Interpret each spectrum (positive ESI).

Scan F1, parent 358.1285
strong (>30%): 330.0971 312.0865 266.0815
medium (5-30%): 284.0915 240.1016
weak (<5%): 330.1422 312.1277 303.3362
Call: Likely formula C19H19NO6 ([M+H]+, ion C19H20NO6+). Estimated probability 0.86. tR 3.3 min.
Peak assignments: m/z 330.0971 C17H16NO6+ loss of C2H4; m/z 312.0865 C17H14NO5+ loss of C2H6O; m/z 284.0915 C16H14NO4+ loss of C3H6O2; m/z 266.0815 C16H12NO3+ loss of C3H8O3; m/z 240.1016 C15H14NO2+ loss of C4H6O4
Structure candidates for C19H19NO6 [M+H]+, most likely first: 0.10 CCOC(=O)c1cn2c(cc1=O)-c1cc3c(cc1CC2)OCC(O)CO3; 0.90 not listed

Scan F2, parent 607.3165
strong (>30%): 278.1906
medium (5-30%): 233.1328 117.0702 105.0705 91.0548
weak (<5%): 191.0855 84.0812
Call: Fragments with one fitting formula: 117.0702 C9H9+, 105.0705 C8H9+, 91.0548 C7H7+. Tentative formulas, best first: C38H43N2O5+ (85% of fragment height); C30H47N4O7S+ (90% of fragment height). tR 3.4 min.

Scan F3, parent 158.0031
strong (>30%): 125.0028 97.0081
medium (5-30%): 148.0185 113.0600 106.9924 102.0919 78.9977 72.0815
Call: No annotation. tR 3.9 min.

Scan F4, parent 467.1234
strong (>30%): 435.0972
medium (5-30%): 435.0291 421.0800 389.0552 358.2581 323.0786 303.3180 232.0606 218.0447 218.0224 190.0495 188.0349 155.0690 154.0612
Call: Mass differences fit CH4O to 435.0972. Fragments with one fitting formula: 154.0612 C6H8N3O2+. tR 4.0 min.

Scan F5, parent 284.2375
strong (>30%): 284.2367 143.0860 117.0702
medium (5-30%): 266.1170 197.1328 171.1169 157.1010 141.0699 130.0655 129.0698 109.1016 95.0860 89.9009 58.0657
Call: Likely formula C20H29N ([M+H]+, ion C20H30N+). Estimated probability 0.87. tR 4.2 min.
Peak assignments: m/z 284.2367 precursor; m/z 197.1328 C15H17+ loss of C5H13N; m/z 171.1169 C13H15+ loss of C7H15N; m/z 157.1010 C12H13+ loss of C8H17N; m/z 143.0860 C11H11+ loss of C9H19N; m/z 141.0699 C11H9+ loss of C9H21N; m/z 130.0655 C9H8N+ loss of C11H22; m/z 129.0698 C10H9+ loss of C10H21N; m/z 117.0702 C9H9+ loss of C11H21N; m/z 109.1016 C8H13+ loss of C12H17N; m/z 95.0860 C7H11+ loss of C13H19N; m/z 58.0657 C3H8N+
Structure candidates for C20H29N [M+H]+, most likely first: 0.28 CN(C)CCC=C1c2ccccc2CCC2CCCCC12; 0.72 not listed

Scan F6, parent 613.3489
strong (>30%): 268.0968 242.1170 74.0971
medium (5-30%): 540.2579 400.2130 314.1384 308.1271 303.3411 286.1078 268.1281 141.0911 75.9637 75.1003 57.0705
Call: Fragments with one fitting formula: 141.0911 C8H13O2+, 57.0705 C4H9+. tR 5.3 min.

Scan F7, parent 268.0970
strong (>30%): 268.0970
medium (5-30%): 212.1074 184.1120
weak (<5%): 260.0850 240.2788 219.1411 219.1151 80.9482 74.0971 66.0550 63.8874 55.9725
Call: Composition C16H14NO3+; not identified further. Class: Coumarins and derivatives. A better scan would help confirm this. Estimated probability 0.98. tR 5.4 min.
Peak assignments: m/z 268.0970 precursor; m/z 212.1074 C14H14NO+ loss of C2O2; m/z 184.1120 C13H14N+ loss of C3O3
Structure candidates, most likely first: 0.30 Coumarin 343, O=C(O)c1cc2cc3c4c(c2oc1=O)CCCN4CCC3 as [M+H-H2O]+; 0.03 Cc1cc(=O)oc2c1c(=O)n1c3c(cccc23)CCC1 as [M+H]+; 0.67 not listed

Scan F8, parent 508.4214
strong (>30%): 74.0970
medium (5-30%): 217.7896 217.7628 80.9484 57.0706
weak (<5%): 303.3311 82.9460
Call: Fragments with one fitting formula: 74.0970 C4H12N+. Tentative formulas, best first: C27H58NO7+ (35% of fragment height). tR 5.5 min.

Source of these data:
Run type: pooled QC
Dataset: ChemProp2-Xenobiotic Metabolism
Tags: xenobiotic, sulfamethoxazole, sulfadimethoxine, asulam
